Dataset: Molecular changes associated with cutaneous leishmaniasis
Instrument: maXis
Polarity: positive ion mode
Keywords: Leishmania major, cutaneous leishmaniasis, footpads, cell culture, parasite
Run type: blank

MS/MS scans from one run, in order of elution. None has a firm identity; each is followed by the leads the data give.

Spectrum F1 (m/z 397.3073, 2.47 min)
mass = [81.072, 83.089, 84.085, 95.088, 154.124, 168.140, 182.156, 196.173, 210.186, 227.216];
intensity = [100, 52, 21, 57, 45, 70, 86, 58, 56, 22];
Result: Composition C22H41N2O4+; not identified further. This scan alone may not settle the call.

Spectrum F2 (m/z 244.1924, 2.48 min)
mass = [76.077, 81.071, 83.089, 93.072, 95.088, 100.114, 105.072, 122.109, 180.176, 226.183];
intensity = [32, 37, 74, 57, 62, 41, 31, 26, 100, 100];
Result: Likely formula C13H25NO3 ([M+H]+, ion C13H26NO3+).

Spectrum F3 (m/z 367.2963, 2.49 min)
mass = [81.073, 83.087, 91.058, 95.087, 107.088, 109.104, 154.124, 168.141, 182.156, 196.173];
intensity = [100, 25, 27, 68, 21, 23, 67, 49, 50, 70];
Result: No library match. No confident formula.

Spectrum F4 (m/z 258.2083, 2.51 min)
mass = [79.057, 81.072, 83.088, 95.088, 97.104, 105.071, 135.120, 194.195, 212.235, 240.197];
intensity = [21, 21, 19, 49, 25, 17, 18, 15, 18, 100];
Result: Tentative composition C14H28NO3+. Some main peaks are unassigned, so the spectrum may be mixed.

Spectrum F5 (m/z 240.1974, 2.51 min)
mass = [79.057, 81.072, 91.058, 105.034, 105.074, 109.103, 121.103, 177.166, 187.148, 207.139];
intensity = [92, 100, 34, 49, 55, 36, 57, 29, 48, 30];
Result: Tentative composition C14H26NO2+. This scan alone may not settle the call. Some main peaks are unassigned, so the spectrum may be mixed.

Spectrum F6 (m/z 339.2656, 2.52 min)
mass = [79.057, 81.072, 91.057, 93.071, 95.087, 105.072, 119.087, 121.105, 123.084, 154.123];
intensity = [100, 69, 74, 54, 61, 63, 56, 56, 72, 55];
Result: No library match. No confident formula.

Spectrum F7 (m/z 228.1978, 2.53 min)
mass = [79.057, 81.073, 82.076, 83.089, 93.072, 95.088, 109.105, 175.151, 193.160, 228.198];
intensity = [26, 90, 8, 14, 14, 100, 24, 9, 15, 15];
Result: Composition C13H26NO2+; not identified further. This scan alone may not settle the call. Some main peaks are unassigned, so the spectrum may be mixed.

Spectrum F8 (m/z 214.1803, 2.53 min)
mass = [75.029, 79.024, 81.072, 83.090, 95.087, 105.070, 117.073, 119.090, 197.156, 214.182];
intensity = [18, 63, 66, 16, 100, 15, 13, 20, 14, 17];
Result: Likely formula C12H20O2 ([M+NH4]+, ion C12H24NO2+). Some main peaks are unassigned, so the spectrum may be mixed.

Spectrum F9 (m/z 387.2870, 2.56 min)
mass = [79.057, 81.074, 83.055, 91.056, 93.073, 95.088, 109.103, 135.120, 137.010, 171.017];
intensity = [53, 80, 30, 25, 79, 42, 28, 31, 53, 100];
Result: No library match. No confident formula.

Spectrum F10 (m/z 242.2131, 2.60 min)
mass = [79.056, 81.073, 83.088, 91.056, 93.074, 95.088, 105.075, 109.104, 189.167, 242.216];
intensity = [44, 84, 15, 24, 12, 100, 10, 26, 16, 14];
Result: Composition C14H28NO2+; not identified further. Some main peaks are unassigned, so the spectrum may be mixed.

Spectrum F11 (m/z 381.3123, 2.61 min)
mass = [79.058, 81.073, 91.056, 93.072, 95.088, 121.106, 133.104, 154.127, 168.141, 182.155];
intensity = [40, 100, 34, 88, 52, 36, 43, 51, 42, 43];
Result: Tentative composition C22H41N2O3+. Some main peaks are unassigned, so the spectrum may be mixed.

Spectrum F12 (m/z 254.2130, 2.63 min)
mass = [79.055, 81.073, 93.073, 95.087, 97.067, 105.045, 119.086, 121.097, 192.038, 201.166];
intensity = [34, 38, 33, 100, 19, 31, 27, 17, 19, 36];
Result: Tentative composition C15H28NO2+. Some main peaks are unassigned, so the spectrum may be mixed.

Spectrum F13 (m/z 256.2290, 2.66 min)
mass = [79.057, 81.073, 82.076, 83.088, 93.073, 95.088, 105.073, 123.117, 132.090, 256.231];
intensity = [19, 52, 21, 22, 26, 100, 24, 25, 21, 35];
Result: Tentative composition C15H30NO2+. Some main peaks are unassigned, so the spectrum may be mixed.

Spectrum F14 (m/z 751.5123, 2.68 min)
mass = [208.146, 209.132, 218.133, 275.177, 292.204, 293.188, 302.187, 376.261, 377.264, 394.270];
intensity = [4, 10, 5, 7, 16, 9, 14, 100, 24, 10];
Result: Tentative composition C42H67N6O6+.
Peak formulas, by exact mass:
m/z 208.146 C11H18N3O+
m/z 209.132 C16H17+
m/z 302.187 C17H24N3O2+

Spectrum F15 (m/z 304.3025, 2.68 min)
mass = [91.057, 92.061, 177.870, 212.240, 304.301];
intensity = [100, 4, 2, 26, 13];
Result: Composition C21H38N+; not identified further. This scan alone may not settle the call. Some main peaks are unassigned, so the spectrum may be mixed.

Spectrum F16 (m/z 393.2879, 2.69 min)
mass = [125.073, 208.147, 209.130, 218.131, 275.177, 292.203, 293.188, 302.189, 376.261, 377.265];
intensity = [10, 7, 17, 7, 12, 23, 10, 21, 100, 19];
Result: Tentatively CC(C)(C)C(=O)Nc1cc(NC(=O)C(C)(C)C)cc(NC(=O)C(C)(C)C)c1 (C21H33N3O3, [M+NH4]+). Likely class: Benzene and substituted derivatives.
Ranked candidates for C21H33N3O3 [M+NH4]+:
CC(C)(C)C(=O)Nc1cc(NC(=O)C(C)(C)C)cc(NC(=O)C(C)(C)C)c1, p=0.66
N-[3,5-bis(2-methylbutanoylamino)phenyl]-2-methylbutanamide, CCC(C)C(=O)Nc1cc(NC(=O)C(C)CC)cc(NC(=O)C(C)CC)c1, p=0.05
something else, p=0.29
Peak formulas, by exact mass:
m/z 125.073 C6H9N2O+
m/z 209.130 C11H17N2O2+
m/z 275.177 C16H23N2O2+
m/z 292.203 C16H26N3O2+
m/z 293.188 C16H25N2O3+
m/z 376.261 C21H34N3O3+ (loss of NH3)

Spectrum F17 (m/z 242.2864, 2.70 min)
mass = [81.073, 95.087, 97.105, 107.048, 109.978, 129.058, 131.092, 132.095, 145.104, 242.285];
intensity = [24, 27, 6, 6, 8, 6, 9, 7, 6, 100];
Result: Tentative composition C16H36N+. This scan alone may not settle the call.

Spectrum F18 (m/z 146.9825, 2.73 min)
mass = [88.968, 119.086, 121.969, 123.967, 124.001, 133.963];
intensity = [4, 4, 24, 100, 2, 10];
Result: Likely inorganic or metal-containing ion.

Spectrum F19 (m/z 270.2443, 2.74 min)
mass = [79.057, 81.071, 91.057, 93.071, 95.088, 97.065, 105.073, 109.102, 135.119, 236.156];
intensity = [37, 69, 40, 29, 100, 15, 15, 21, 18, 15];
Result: Tentative composition C16H32NO2+. Some main peaks are unassigned, so the spectrum may be mixed.

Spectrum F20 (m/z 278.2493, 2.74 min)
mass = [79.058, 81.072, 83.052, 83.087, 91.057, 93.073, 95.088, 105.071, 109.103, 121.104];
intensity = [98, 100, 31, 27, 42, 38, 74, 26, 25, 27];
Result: Likely formula C18H31NO ([M+H]+, ion C18H32NO+). Some main peaks are unassigned, so the spectrum may be mixed.

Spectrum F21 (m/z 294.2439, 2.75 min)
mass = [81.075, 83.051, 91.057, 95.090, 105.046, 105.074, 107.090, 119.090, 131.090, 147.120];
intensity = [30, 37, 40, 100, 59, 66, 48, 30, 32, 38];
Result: Tentative composition C18H32NO2+. Some main peaks are unassigned, so the spectrum may be mixed.

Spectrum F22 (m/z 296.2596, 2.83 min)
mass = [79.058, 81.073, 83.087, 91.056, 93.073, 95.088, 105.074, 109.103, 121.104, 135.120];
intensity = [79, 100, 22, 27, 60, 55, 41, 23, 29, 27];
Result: Tentative composition C18H34NO2+. This scan alone may not settle the call. Some main peaks are unassigned, so the spectrum may be mixed.

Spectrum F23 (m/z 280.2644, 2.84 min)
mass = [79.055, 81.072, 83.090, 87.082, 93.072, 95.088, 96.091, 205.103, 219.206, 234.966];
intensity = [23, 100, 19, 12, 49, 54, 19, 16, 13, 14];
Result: Tentative composition C18H34NO+. Some main peaks are unassigned, so the spectrum may be mixed.

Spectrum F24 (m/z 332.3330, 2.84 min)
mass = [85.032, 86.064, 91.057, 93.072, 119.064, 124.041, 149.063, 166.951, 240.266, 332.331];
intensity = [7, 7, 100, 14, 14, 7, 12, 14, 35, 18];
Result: Tentative composition C23H42N+. Some main peaks are unassigned, so the spectrum may be mixed.

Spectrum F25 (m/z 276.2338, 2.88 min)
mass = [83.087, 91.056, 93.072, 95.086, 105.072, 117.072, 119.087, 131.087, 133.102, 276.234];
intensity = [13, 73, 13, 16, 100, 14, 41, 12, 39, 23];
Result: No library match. Formula candidates: C15H34NOS+ (score 0.18, explains 81%).

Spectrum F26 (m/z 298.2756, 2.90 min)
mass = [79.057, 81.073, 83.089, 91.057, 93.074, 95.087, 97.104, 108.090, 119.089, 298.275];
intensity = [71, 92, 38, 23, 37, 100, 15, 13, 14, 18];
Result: Composition C18H36NO2+; not identified further. This scan alone may not settle the call. Some main peaks are unassigned, so the spectrum may be mixed.

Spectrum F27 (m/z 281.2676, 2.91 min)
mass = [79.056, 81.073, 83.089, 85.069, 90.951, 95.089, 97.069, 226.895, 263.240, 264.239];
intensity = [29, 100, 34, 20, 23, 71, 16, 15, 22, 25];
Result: Tentative composition C18H34NO+. The selected precursor is its M+1 isotope peak.

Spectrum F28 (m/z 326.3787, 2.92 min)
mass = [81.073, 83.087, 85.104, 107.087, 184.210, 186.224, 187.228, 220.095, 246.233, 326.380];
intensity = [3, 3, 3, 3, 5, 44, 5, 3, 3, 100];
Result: Tentatively Didecyl-dimethylammonium, CCCCCCCCCC[N+](C)(C)CCCCCCCCCC or a related isomer (C22H48N, [M]+). Likely class: Organonitrogen compounds.
Ranked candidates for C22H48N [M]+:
Didecyl-dimethylammonium, CCCCCCCCCC[N+](C)(C)CCCCCCCCCC, p=0.57
something else, p=0.43
Peak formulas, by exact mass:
m/z 83.087 C6H11+
m/z 186.224 C12H28N+
m/z 326.380 C22H48N+ (precursor)

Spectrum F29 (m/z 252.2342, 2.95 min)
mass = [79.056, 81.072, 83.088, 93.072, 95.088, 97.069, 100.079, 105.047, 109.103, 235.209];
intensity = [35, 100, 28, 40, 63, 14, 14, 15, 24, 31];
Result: Tentative composition C16H30NO+. This scan alone may not settle the call. Some main peaks are unassigned, so the spectrum may be mixed.

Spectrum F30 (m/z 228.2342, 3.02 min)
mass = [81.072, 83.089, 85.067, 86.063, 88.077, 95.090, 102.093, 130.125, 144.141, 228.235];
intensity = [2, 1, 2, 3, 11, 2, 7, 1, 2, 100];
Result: Likely formula C14H29NO ([M+H]+, ion C14H30NO+).
Ranked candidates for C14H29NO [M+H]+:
Tetradecanamide, CCCCCCCCCCCCCC(N)=O, p=0.25
NN-Dimethyllauramide, CCCCCCCCCCCC(=O)N(C)C, p=0.05
something else, p=0.70
Peak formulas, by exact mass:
m/z 81.072 C6H9+
m/z 88.077 C4H10NO+
m/z 102.093 C5H12NO+
m/z 228.235 C14H30NO+ (precursor)
